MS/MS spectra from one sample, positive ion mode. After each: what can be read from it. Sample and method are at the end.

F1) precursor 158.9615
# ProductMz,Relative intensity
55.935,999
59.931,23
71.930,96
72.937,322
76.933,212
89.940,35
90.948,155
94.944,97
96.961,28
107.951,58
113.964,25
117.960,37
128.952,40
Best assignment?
Likely inorganic or metal-containing ion. (p = 0.80). RT = 8.8 min

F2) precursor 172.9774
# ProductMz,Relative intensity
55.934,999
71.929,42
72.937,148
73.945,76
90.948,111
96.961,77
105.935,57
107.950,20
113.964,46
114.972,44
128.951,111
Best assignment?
Likely inorganic or metal-containing ion. (p = 0.80). RT = 8.8 min

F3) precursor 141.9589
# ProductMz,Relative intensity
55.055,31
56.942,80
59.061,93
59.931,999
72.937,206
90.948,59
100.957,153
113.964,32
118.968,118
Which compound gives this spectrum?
Likely inorganic or metal-containing ion. (p = 0.80). RT = 8.9 min

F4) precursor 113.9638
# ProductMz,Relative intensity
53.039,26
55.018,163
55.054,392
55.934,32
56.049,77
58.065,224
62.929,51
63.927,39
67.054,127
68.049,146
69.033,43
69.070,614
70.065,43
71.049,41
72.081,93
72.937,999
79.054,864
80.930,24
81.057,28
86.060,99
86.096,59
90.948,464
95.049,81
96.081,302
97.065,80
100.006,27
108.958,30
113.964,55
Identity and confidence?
No confident match or formula. RT = 8.9 min

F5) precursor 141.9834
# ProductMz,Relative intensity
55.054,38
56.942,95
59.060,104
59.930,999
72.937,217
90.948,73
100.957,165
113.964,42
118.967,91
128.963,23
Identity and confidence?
Likely inorganic or metal-containing ion. (p = 0.80). RT = 8.9 min

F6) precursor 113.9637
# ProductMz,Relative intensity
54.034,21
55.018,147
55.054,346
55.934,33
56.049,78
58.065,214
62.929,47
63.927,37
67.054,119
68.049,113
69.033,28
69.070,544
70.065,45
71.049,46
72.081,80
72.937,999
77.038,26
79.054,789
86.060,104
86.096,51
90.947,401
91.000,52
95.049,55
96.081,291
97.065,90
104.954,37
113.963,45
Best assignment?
Unknown. RT = 8.7 min

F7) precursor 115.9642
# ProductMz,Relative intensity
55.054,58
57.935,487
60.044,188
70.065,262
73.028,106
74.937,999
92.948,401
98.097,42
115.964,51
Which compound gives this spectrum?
Probably not a sample metabolite as such: nickel adduct ion, NiC2H4NO+. (p = 0.86). RT = 8.8 min

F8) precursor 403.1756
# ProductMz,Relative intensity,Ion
105.070,265,C8H9+
117.070,186,C9H9+
121.065,293,C8H9O+
133.065,278,C9H9O+
145.065,674,C10H9O+
149.060,314,C9H9O2+
165.091,229,C10H13O2+
167.071,343,C9H11O3+
171.081,179,C12H11O+
173.060,438,C11H9O2+
175.076,190,C11H11O2+
177.055,299,C10H9O3+
177.091,268,C11H13O2+
181.086,515,C10H13O3+
189.091,168,C12H13O2+
190.062,172,C11H10O3+•
192.078,204,C11H12O3+•
193.086,788,C11H13O3+
194.094,414,C11H14O3+•
195.102,360,C11H15O3+
205.086,999,C12H13O3+ loss of C10H14O4
207.102,229,C12H15O3+ loss of C10H12O4
209.081,187,C11H13O4+ loss of C11H14O3
209.117,450,C12H17O3+ loss of C10H10O4
237.113,560,C13H17O4+ loss of C9H10O3
311.129,385,
325.144,419,
340.168,372,
Annotation?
Likely formula C22H26O7 ([M+H]+, ion C22H27O7+). (p = 0.84). RT = 8.8 min

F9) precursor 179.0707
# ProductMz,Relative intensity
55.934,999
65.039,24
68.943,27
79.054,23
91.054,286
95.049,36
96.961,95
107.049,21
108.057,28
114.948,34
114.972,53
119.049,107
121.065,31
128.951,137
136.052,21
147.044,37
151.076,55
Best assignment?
Composition C10H11O3+; not identified further. This scan alone may not settle the call. Much of the strong signal is not assigned to this ion. RT = 8.9 min

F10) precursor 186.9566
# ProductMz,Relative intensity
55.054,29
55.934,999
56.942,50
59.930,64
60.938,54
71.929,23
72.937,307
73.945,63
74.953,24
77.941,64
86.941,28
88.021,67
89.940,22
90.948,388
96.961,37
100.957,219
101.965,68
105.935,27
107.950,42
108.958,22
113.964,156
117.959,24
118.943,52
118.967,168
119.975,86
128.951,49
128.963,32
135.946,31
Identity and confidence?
Likely inorganic or metal-containing ion. (p = 0.80). RT = 8.9 min

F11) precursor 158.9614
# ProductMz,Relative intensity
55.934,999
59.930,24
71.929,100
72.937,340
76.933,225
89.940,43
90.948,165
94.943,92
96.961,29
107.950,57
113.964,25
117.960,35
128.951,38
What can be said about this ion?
Likely inorganic or metal-containing ion. (p = 0.80). RT = 8.9 min

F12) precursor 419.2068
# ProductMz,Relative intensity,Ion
119.049,242,C8H7O+
120.053,133,
121.065,316,C8H9O+
137.060,169,C8H9O2+
140.047,284,C7H8O3+•
147.044,392,C9H7O2+
148.048,186,
149.060,519,C9H9O2+
151.075,347,C9H11O2+
154.062,119,C8H10O3+•
155.034,135,C7H7O4+
165.092,116,C10H13O2+
167.070,130,C9H11O3+
170.058,999,C8H10O4+•
171.061,515,
171.080,141,C12H11O+
175.075,123,C11H11O2+
179.070,356,C10H11O3+
180.075,244,
181.086,976,C10H13O3+
182.091,113,
189.091,245,C12H13O2+
193.086,136,C11H13O3+
194.094,375,C11H14O3+•
195.101,247,C11H15O3+
203.107,207,C13H15O2+
209.118,328,C12H17O3+
211.097,173,C11H15O4+
Identity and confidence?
Likely formula C23H30O7 ([M+H]+, ion C23H31O7+). (p = 0.90). RT = 8.7 min.
Structure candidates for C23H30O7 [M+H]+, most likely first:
  0.19 COc1cc(CC(C)Oc2c(OC)cc(C=CCO)cc2OC)cc(OC)c1OC
  0.07 C=CCc1cc(OC)c(OC(CO)Cc2cc(OC)c(OC)c(OC)c2)c(OC)c1
  0.06 CC=Cc1cc(OC)c(OC(CO)Cc2cc(OC)c(OC)c(OC)c2)c(OC)c1
  0.68 something else

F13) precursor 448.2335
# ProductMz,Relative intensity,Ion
105.070,85,C8H9+
121.065,120,C8H9O+
133.065,90,C9H9O+
145.064,58,C10H9O+
149.060,198,C9H9O2+
165.092,112,
167.071,71,C9H11O3+
177.055,273,C10H9O3+
179.070,138,C10H11O3+
181.087,127,
193.086,999,C11H13O3+
194.094,46,
195.102,101,C11H15O3+
197.081,87,C10H13O4+
205.086,182,C12H13O3+
209.081,329,C11H13O4+
217.088,58,
231.103,84,
237.113,292,
371.160,46,
What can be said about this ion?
[M+NH4]+ of C24H30O7; a weak lead is C=CCc1cc(OC)c(OC(C)C(OC(C)=O)c2ccc(OC)c(OC)c2)c(OC)c1 or something close to it. (p = 0.50). RT = 8.8 min.
Structure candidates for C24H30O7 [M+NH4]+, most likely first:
  0.19 C=CCc1cc(OC)c(OC(C)C(OC(C)=O)c2ccc(OC)c(OC)c2)c(OC)c1
  0.07 C=CCc1ccc(OC)c(OC(C)C(OC(C)=O)c2ccc(OC)c(OC)c2)c1OC
  0.03 C=CCc1cc(OC)c(OC(C)C(OC)c2ccc(OC(C)=O)c(OC)c2)c(OC)c1
  0.71 something else

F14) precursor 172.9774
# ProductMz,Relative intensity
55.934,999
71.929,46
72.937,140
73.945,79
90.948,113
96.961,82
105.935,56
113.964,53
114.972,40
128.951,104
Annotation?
Likely inorganic or metal-containing ion. (p = 0.80). RT = 8.7 min

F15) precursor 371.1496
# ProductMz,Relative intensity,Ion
101.059,82,C5H9O2+
111.044,58,C6H7O2+
121.065,61,C8H9O+
135.044,87,C8H7O2+
136.052,56,
137.060,81,C8H9O2+
139.075,62,C8H11O2+
149.060,56,C9H9O2+
150.068,83,
151.039,180,C8H7O3+
151.076,555,C9H11O2+
165.091,999,C10H13O2+
167.071,213,C9H11O3+
173.060,72,C11H9O2+ loss of C10H14O4
173.097,77,C12H13O+ loss of C9H10O5
177.092,66,C11H13O2+ loss of C10H10O4
181.050,63,C9H9O4+ loss of C12H14O2
181.086,175,C10H13O3+ loss of C11H10O3
187.076,72,C12H11O2+ loss of C9H12O4
188.084,75,
189.091,83,C12H13O2+ loss of C9H10O4
191.107,69,C12H15O2+ loss of C9H8O4
201.091,209,C13H13O2+ loss of C8H10O4
202.099,45,
203.107,183,C13H15O2+ loss of C8H8O4
217.123,109,C14H17O2+ loss of C7H6O4
218.094,84,
280.814,45,
Identity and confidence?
Tentative composition C21H23O6+. (p = 0.70). RT = 8.9 min

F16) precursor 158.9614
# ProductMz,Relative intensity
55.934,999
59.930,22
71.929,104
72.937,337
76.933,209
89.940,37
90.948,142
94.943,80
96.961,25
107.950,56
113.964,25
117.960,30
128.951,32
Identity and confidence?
Likely inorganic or metal-containing ion. (p = 0.80). RT = 8.7 min

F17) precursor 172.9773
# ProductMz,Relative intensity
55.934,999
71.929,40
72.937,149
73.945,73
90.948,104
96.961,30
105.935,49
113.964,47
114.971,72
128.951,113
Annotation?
Likely inorganic or metal-containing ion. (p = 0.80). RT = 8.9 min

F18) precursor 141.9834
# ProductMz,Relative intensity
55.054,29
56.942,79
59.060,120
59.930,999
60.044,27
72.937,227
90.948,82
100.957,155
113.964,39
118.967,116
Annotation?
Likely inorganic or metal-containing ion. (p = 0.80). RT = 8.8 min

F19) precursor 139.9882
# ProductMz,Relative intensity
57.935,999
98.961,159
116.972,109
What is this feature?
Likely inorganic or metal-containing ion. (p = 0.80). RT = 8.9 min

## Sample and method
Sample origin: Piper
MS platform: Orbitrap ID-X
Preparation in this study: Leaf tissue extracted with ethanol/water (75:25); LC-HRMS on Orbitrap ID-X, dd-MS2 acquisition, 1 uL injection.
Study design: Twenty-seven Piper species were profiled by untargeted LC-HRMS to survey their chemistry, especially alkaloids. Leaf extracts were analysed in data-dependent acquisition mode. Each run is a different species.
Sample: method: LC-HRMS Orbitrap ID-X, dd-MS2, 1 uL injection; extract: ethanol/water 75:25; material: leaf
Study: Piper Plants LC-HRMS Screening
Keywords: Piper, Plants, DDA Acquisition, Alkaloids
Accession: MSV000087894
